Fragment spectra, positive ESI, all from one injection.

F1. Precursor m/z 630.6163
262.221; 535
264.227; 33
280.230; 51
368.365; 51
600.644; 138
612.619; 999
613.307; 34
Ion formula probably C42H80NO2+. This scan alone may not settle the call. Some main peaks are unassigned, so the spectrum may be mixed. Eluted at 25.3 min.

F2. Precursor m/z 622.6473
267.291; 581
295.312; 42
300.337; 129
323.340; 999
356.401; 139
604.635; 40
Ion formula probably C41H84NO2+. This scan alone may not settle the call. Some main peaks are unassigned, so the spectrum may be mixed. Eluted at 25.3 min.

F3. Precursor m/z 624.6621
97.101; 15 = C7H13+
144.080; 12
267.267; 55 = C18H35O+
268.271; 79
269.274; 30
284.294; 14 = C18H38NO+
300.325; 203 = C19H42NO+
312.325; 13 = C20H42NO+
323.330; 44 = C22H43O+
324.333; 94
325.337; 51
328.356; 10 = C21H46NO+
340.356; 12 = C22H46NO+
356.388; 194 = C23H50NO+
368.378; 10
382.367; 12
606.611; 61
624.663; 999 = precursor
Ion formula probably C41H86NO2+. This scan alone may not settle the call. Confidence 0.79. Eluted at 25.3 min.

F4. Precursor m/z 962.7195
267.157; 42
285.198; 32
359.294; 121 = C24H39O2+
643.524; 999 = C48H67+
644.241; 28
645.568; 38
927.832; 25
944.103; 35
944.926; 128
945.781; 248
Ion formula probably C63H96NO6+. Eluted at 25.3 min.

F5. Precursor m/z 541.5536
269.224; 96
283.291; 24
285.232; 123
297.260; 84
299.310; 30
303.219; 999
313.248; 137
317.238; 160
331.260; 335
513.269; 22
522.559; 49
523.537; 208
Ion formula probably C35H73O3+. This scan alone may not settle the call. Some main peaks are unassigned, so the spectrum may be mixed. Eluted at 25.3 min.

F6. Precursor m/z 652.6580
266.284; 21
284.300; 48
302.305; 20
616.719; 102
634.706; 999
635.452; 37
Ion formula probably C42H86NO3+. Some main peaks are unassigned, so the spectrum may be mixed. Eluted at 25.3 min.

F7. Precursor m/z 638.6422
284.294; 115 = C18H38NO+
298.310; 29
310.346; 89 = C21H44N+
326.341; 36
327.344; 47
328.349; 23
336.361; 111 = C23H46N+
354.372; 244 = C23H48NO+
372.383; 48 = C23H50NO2+
382.403; 31
602.623; 112 = C41H80NO+ (loss of 2 H2O)
606.617; 44 = C40H80NO2+ (loss of CH4O)
620.633; 999 = C41H82NO2+ (loss of H2O)
Likely the lipid Cer 41:0;O2 (C41H83NO3, [M+H]+). Confidence 0.78. Eluted at 25.3 min.

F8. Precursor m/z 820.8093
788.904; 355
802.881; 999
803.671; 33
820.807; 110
The ion is C53H106NO4+. This scan alone may not settle the call. Some main peaks are unassigned, so the spectrum may be mixed. Eluted at 25.4 min.

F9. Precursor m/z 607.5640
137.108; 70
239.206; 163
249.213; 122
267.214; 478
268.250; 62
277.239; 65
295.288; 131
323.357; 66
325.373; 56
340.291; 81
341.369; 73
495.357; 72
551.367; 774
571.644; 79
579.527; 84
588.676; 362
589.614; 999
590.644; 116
The ion is C39H75O4+. This scan alone may not settle the call. Eluted at 25.4 min.

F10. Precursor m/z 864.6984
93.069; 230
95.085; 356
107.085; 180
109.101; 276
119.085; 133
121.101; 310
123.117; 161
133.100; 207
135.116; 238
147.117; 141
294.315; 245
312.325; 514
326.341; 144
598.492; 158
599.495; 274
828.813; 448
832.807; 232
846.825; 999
Ion formula probably C55H92NO6+. What was isolated is the M+2 isotope of that ion. Confidence 0.59. Eluted at 25.5 min.

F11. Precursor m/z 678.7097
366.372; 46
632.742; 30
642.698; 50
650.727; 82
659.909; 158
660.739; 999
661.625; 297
Ion formula probably C45H92NO2+. This scan alone may not settle the call. Eluted at 25.5 min.

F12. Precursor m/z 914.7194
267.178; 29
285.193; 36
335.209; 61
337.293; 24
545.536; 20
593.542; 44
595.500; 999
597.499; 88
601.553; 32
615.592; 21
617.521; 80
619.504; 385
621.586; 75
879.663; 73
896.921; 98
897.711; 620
Ion formula probably C59H96NO6+. Eluted at 25.6 min.

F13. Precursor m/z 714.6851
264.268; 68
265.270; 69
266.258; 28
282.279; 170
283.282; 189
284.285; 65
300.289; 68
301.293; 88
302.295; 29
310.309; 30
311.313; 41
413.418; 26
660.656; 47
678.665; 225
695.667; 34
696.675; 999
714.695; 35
Ion formula probably C44H90NO5+. What was isolated is the M+2 isotope of that ion. Eluted at 25.6 min.

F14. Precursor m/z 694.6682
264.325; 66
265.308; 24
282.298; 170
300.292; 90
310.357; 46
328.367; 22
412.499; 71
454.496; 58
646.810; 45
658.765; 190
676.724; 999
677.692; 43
Likely inorganic or metal-containing ion. Confidence 0.80. Eluted at 25.6 min.

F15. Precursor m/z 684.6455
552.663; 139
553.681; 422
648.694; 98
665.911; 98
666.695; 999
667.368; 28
Likely inorganic or metal-containing ion. Confidence 0.80. Eluted at 25.6 min.

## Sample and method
Source given for the study: soil microbial community
Acquired on: LTQ Orbitrap Velos Pro
Preparation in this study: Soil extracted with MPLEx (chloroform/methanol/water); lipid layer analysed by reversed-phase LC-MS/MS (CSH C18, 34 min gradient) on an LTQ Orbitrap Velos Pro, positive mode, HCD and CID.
Material: arid grassland soil
Treatment: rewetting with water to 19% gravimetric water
Time: 90 min after wet-up
Method: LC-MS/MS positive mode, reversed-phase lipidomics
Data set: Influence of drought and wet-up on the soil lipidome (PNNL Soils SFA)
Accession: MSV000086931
